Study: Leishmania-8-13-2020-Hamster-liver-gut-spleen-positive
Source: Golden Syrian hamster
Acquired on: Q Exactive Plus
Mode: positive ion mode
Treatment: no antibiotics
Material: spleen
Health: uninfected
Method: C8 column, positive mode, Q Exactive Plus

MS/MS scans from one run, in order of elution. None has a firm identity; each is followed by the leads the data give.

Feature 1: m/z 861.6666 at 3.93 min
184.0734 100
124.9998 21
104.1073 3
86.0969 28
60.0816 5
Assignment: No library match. No formula scored well. Small ions: 86.0969 C5H12N+, 60.0816 C3H10N+.

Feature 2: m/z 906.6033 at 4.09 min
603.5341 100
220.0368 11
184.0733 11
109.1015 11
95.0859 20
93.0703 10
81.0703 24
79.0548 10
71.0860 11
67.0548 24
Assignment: [M+H]+ of C47H88NO13P; a weak lead is CCCCCC=CCC=CCCCCCCCC(=O)OC(COC(=O)CCCCCCCCCCCCCCCCC)COP(=O)(O)OCCNCC1(O)OCC(O)C(O)C1O or something close to it. Estimated probability 0.69.
Peak assignments: 603.5341 C39H71O4+ | 220.0368 C7H11NO5P+ | 184.0733 C5H15NO4P+ | 109.1015 C8H13+ | 95.0859 C7H11+ | 93.0703 C7H9+ | 81.0703 C6H9+ | 79.0548 C6H7+ | 71.0860 C5H11+ | 67.0548 C5H7+
Ranked candidates for C47H88NO13P [M+H]+: 69% CCCCCC=CCC=CCCCCCCCC(=O)OC(COC(=O)CCCCCCCCCCCCCCCCC)COP(=O)(O)OCCNCC1(O)OCC(O)C(O)C1O | 31% something else

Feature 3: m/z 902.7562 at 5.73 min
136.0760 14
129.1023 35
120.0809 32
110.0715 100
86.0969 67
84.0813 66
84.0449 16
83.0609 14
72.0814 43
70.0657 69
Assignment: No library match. No formula scored well. Small ions: 120.0809 C8H10N+, 110.0715 C5H8N3+, 86.0969 C5H12N+, 84.0813 C5H10N+, 84.0449 C4H6NO+, 83.0609 C4H7N2+, 72.0814 C4H10N+, 70.0657 C4H8N+. Commonly read as 120.0809 (phenylalanine immonium), 110.0715 (histidine immonium), 84.0813 (lysine or pipecolate immonium), though other structures fit.

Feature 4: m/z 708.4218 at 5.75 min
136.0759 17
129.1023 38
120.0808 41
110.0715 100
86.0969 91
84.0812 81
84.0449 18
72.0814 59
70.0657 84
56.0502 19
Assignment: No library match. No formula scored well. Small ions: 120.0808 C8H10N+, 110.0715 C5H8N3+, 86.0969 C5H12N+, 84.0812 C5H10N+, 84.0449 C4H6NO+, 72.0814 C4H10N+, 70.0657 C4H8N+, 56.0502 C3H6N+. Commonly read as 120.0808 (phenylalanine immonium), 110.0715 (histidine immonium), 84.0812 (lysine or pipecolate immonium), though other structures fit.

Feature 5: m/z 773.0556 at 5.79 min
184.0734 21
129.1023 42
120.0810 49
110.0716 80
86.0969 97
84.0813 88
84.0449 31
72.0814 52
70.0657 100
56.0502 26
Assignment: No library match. No formula scored well. Small ions: 120.0810 C8H10N+, 110.0716 C5H8N3+, 86.0969 C5H12N+, 84.0813 C5H10N+, 84.0449 C4H6NO+, 72.0814 C4H10N+, 70.0657 C4H8N+, 56.0502 C3H6N+. Commonly read as 120.0810 (phenylalanine immonium), 110.0716 (histidine immonium), 84.0813 (lysine or pipecolate immonium), though other structures fit.

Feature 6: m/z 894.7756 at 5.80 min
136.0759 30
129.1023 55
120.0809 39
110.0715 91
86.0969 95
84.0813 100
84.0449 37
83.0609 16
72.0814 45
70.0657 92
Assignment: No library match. No formula scored well. Small ions: 120.0809 C8H10N+, 110.0715 C5H8N3+, 86.0969 C5H12N+, 84.0813 C5H10N+, 84.0449 C4H6NO+, 83.0609 C4H7N2+, 72.0814 C4H10N+, 70.0657 C4H8N+. Commonly read as 120.0809 (phenylalanine immonium), 110.0715 (histidine immonium), 84.0813 (lysine or pipecolate immonium), though other structures fit.

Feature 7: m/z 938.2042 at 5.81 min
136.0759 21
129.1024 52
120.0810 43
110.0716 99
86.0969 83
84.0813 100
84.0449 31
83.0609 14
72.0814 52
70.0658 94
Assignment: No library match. No formula scored well. Small ions: 120.0810 C8H10N+, 110.0716 C5H8N3+, 86.0969 C5H12N+, 84.0813 C5H10N+, 84.0449 C4H6NO+, 83.0609 C4H7N2+, 72.0814 C4H10N+, 70.0658 C4H8N+. Commonly read as 120.0810 (phenylalanine immonium), 110.0716 (histidine immonium), 84.0813 (lysine or pipecolate immonium), though other structures fit.

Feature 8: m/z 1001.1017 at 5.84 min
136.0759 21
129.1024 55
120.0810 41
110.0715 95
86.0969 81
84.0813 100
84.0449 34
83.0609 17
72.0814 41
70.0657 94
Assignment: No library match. No formula scored well. Small ions: 120.0810 C8H10N+, 110.0715 C5H8N3+, 86.0969 C5H12N+, 84.0813 C5H10N+, 84.0449 C4H6NO+, 83.0609 C4H7N2+, 72.0814 C4H10N+, 70.0657 C4H8N+. Commonly read as 120.0810 (phenylalanine immonium), 110.0715 (histidine immonium), 84.0813 (lysine or pipecolate immonium), though other structures fit.

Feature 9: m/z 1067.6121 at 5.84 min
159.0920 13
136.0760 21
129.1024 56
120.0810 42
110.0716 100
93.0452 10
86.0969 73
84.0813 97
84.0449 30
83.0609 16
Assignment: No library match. No formula scored well. Small ions: 159.0920 C10H11N2+, 120.0810 C8H10N+, 110.0716 C5H8N3+, 93.0452 C5H5N2+, 86.0969 C5H12N+, 84.0813 C5H10N+, 84.0449 C4H6NO+, 83.0609 C4H7N2+. Commonly read as 120.0810 (phenylalanine immonium), 110.0716 (histidine immonium), 84.0813 (lysine or pipecolate immonium), though other structures fit.

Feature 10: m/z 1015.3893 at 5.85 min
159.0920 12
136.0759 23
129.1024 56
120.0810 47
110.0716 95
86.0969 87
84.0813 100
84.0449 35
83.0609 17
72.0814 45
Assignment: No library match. No formula scored well. Small ions: 159.0920 C10H11N2+, 120.0810 C8H10N+, 110.0716 C5H8N3+, 86.0969 C5H12N+, 84.0813 C5H10N+, 84.0449 C4H6NO+, 83.0609 C4H7N2+, 72.0814 C4H10N+. Commonly read as 120.0810 (phenylalanine immonium), 110.0716 (histidine immonium), 84.0813 (lysine or pipecolate immonium), though other structures fit.

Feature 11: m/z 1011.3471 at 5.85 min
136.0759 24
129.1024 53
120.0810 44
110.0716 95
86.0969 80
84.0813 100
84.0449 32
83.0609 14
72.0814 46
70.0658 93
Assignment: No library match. No formula scored well. Small ions: 120.0810 C8H10N+, 110.0716 C5H8N3+, 86.0969 C5H12N+, 84.0813 C5H10N+, 84.0449 C4H6NO+, 83.0609 C4H7N2+, 72.0814 C4H10N+, 70.0658 C4H8N+. Commonly read as 120.0810 (phenylalanine immonium), 110.0716 (histidine immonium), 84.0813 (lysine or pipecolate immonium), though other structures fit.

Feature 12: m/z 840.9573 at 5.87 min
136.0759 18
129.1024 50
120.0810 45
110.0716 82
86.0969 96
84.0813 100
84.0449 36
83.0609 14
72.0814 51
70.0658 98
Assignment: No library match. No formula scored well. Small ions: 120.0810 C8H10N+, 110.0716 C5H8N3+, 86.0969 C5H12N+, 84.0813 C5H10N+, 84.0449 C4H6NO+, 83.0609 C4H7N2+, 72.0814 C4H10N+, 70.0658 C4H8N+. Commonly read as 120.0810 (phenylalanine immonium), 110.0716 (histidine immonium), 84.0813 (lysine or pipecolate immonium), though other structures fit.

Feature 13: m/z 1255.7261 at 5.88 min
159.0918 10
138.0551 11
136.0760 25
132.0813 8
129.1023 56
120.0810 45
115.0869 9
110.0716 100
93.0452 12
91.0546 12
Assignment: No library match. No formula scored well. Small ions: 159.0918 C10H11N2+, 132.0813 C9H10N+, 120.0810 C8H10N+, 115.0869 C5H11N2O+, 110.0716 C5H8N3+, 93.0452 C5H5N2+, 91.0546 C7H7+. Commonly read as 120.0810 (phenylalanine immonium), 110.0716 (histidine immonium), though other structures fit.

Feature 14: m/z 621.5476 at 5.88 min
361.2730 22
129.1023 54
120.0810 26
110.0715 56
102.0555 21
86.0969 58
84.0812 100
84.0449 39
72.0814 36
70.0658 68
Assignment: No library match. No formula scored well. Small ions: 120.0810 C8H10N+, 110.0715 C5H8N3+, 102.0555 C4H8NO2+, 86.0969 C5H12N+, 84.0812 C5H10N+, 84.0449 C4H6NO+, 72.0814 C4H10N+, 70.0658 C4H8N+. Commonly read as 120.0810 (phenylalanine immonium), 110.0715 (histidine immonium), 84.0812 (lysine or pipecolate immonium), though other structures fit.

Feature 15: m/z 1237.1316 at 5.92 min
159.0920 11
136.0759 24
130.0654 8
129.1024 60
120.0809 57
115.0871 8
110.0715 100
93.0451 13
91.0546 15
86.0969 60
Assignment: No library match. No formula scored well. Small ions: 159.0920 C10H11N2+, 130.0654 C9H8N+, 120.0809 C8H10N+, 115.0871 C5H11N2O+, 110.0715 C5H8N3+, 93.0451 C5H5N2+, 91.0546 C7H7+, 86.0969 C5H12N+. Commonly read as 120.0809 (phenylalanine immonium), 110.0715 (histidine immonium), though other structures fit.

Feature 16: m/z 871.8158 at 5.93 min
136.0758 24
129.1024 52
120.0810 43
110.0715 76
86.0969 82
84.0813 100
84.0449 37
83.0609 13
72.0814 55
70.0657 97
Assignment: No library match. No formula scored well. Small ions: 120.0810 C8H10N+, 110.0715 C5H8N3+, 86.0969 C5H12N+, 84.0813 C5H10N+, 84.0449 C4H6NO+, 83.0609 C4H7N2+, 72.0814 C4H10N+, 70.0657 C4H8N+. Commonly read as 120.0810 (phenylalanine immonium), 110.0715 (histidine immonium), 84.0813 (lysine or pipecolate immonium), though other structures fit.

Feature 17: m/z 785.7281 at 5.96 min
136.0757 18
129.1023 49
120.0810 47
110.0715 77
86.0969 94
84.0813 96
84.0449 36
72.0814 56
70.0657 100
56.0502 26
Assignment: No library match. No formula scored well. Small ions: 120.0810 C8H10N+, 110.0715 C5H8N3+, 86.0969 C5H12N+, 84.0813 C5H10N+, 84.0449 C4H6NO+, 72.0814 C4H10N+, 70.0657 C4H8N+, 56.0502 C3H6N+. Commonly read as 120.0810 (phenylalanine immonium), 110.0715 (histidine immonium), 84.0813 (lysine or pipecolate immonium), though other structures fit.

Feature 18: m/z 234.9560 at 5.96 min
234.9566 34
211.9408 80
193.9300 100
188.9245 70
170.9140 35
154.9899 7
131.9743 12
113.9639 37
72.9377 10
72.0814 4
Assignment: Reads as inorganic or metal-containing ion. Estimated probability 0.80.

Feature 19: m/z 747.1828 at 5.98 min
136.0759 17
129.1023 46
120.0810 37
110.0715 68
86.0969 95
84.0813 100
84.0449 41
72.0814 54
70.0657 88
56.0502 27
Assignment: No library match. No formula scored well. Small ions: 120.0810 C8H10N+, 110.0715 C5H8N3+, 86.0969 C5H12N+, 84.0813 C5H10N+, 84.0449 C4H6NO+, 72.0814 C4H10N+, 70.0657 C4H8N+, 56.0502 C3H6N+. Commonly read as 120.0810 (phenylalanine immonium), 110.0715 (histidine immonium), 84.0813 (lysine or pipecolate immonium), though other structures fit.

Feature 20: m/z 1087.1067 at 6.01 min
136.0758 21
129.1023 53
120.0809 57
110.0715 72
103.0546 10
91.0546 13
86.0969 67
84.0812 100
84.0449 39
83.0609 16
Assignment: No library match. No formula scored well. Small ions: 120.0809 C8H10N+, 110.0715 C5H8N3+, 103.0546 C8H7+, 91.0546 C7H7+, 86.0969 C5H12N+, 84.0812 C5H10N+, 84.0449 C4H6NO+, 83.0609 C4H7N2+. Commonly read as 120.0809 (phenylalanine immonium), 110.0715 (histidine immonium), 86.0969 (leucine or isoleucine immonium), though other structures fit.

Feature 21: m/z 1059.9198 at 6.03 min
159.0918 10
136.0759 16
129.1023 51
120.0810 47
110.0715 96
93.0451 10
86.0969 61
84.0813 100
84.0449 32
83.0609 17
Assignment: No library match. No formula scored well. Small ions: 159.0918 C10H11N2+, 120.0810 C8H10N+, 110.0715 C5H8N3+, 93.0451 C5H5N2+, 86.0969 C5H12N+, 84.0813 C5H10N+, 84.0449 C4H6NO+, 83.0609 C4H7N2+. Commonly read as 120.0810 (phenylalanine immonium), 110.0715 (histidine immonium), 86.0969 (leucine or isoleucine immonium), though other structures fit.

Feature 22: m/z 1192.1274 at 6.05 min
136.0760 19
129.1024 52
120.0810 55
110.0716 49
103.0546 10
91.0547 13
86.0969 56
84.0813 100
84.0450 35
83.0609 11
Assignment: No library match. No formula scored well. Small ions: 120.0810 C8H10N+, 110.0716 C5H8N3+, 103.0546 C8H7+, 91.0547 C7H7+, 86.0969 C5H12N+, 84.0813 C5H10N+, 84.0450 C4H6NO+, 83.0609 C4H7N2+. Commonly read as 120.0810 (phenylalanine immonium), 110.0716 (histidine immonium), 86.0969 (leucine or isoleucine immonium), though other structures fit.

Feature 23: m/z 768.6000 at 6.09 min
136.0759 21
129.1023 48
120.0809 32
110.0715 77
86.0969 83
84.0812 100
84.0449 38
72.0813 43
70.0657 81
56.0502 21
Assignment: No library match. No formula scored well. Small ions: 120.0809 C8H10N+, 110.0715 C5H8N3+, 86.0969 C5H12N+, 84.0812 C5H10N+, 84.0449 C4H6NO+, 72.0813 C4H10N+, 70.0657 C4H8N+, 56.0502 C3H6N+. Commonly read as 120.0809 (phenylalanine immonium), 110.0715 (histidine immonium), 86.0969 (leucine or isoleucine immonium), though other structures fit.

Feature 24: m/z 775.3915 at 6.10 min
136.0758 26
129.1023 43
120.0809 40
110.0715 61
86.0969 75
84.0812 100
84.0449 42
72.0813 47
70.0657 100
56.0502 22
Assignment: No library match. No formula scored well. Small ions: 120.0809 C8H10N+, 110.0715 C5H8N3+, 86.0969 C5H12N+, 84.0812 C5H10N+, 84.0449 C4H6NO+, 72.0813 C4H10N+, 70.0657 C4H8N+, 56.0502 C3H6N+. Commonly read as 120.0809 (phenylalanine immonium), 110.0715 (histidine immonium), 86.0969 (leucine or isoleucine immonium), though other structures fit.

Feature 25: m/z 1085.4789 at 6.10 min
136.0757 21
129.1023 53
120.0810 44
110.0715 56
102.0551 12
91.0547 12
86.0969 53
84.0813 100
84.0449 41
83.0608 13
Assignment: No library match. No formula scored well. Small ions: 120.0810 C8H10N+, 110.0715 C5H8N3+, 102.0551 C4H8NO2+, 91.0547 C7H7+, 86.0969 C5H12N+, 84.0813 C5H10N+, 84.0449 C4H6NO+, 83.0608 C4H7N2+. Commonly read as 120.0810 (phenylalanine immonium), 110.0715 (histidine immonium), 86.0969 (leucine or isoleucine immonium), though other structures fit.

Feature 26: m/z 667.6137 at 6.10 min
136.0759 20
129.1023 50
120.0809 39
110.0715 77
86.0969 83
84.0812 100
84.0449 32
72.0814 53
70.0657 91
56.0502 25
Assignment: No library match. Ranked ion formulas (unconfirmed): C44H79N2O2+ 0.37. Small ions: 120.0809 C8H10N+, 110.0715 C5H8N3+, 86.0969 C5H12N+, 84.0812 C5H10N+, 84.0449 C4H6NO+, 72.0814 C4H10N+, 70.0657 C4H8N+, 56.0502 C3H6N+. Commonly read as 120.0809 (phenylalanine immonium), 110.0715 (histidine immonium), 86.0969 (leucine or isoleucine immonium), though other structures fit.

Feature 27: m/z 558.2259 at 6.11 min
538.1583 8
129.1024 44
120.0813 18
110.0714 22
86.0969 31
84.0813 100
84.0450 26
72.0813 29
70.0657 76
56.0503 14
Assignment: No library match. Ranked ion formulas (unconfirmed): C28H36N3O7S+ 0.08. Small ions: 120.0813 C8H10N+, 110.0714 C5H8N3+, 86.0969 C5H12N+, 84.0813 C5H10N+, 84.0450 C4H6NO+, 72.0813 C4H10N+, 70.0657 C4H8N+, 56.0503 C3H6N+. Commonly read as 120.0813 (phenylalanine immonium), 110.0714 (histidine immonium), 86.0969 (leucine or isoleucine immonium), though other structures fit.

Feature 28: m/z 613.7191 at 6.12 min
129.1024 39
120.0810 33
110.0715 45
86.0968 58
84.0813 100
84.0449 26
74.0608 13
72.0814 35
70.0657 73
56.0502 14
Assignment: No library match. No formula scored well. Small ions: 120.0810 C8H10N+, 110.0715 C5H8N3+, 86.0968 C5H12N+, 84.0813 C5H10N+, 84.0449 C4H6NO+, 74.0608 C3H8NO+, 72.0814 C4H10N+, 70.0657 C4H8N+, 56.0502 C3H6N+. Commonly read as 120.0810 (phenylalanine immonium), 110.0715 (histidine immonium), 86.0968 (leucine or isoleucine immonium), though other structures fit.

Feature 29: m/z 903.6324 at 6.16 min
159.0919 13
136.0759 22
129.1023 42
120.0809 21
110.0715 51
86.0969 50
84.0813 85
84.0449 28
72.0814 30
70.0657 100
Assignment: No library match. No formula scored well. Small ions: 159.0919 C10H11N2+, 120.0809 C8H10N+, 110.0715 C5H8N3+, 86.0969 C5H12N+, 84.0813 C5H10N+, 84.0449 C4H6NO+, 72.0814 C4H10N+, 70.0657 C4H8N+. Commonly read as 120.0809 (phenylalanine immonium), 110.0715 (histidine immonium), 86.0969 (leucine or isoleucine immonium), though other structures fit.

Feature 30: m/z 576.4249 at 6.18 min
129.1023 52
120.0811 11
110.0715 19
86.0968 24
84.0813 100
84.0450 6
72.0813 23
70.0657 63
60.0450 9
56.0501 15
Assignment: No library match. No formula scored well. Small ions: 120.0811 C8H10N+, 110.0715 C5H8N3+, 86.0968 C5H12N+, 84.0813 C5H10N+, 84.0450 C4H6NO+, 72.0813 C4H10N+, 70.0657 C4H8N+, 60.0450 C2H6NO+, 56.0501 C3H6N+. Commonly read as 110.0715 (histidine immonium), 86.0968 (leucine or isoleucine immonium), 84.0813 (lysine or pipecolate immonium), though other structures fit.
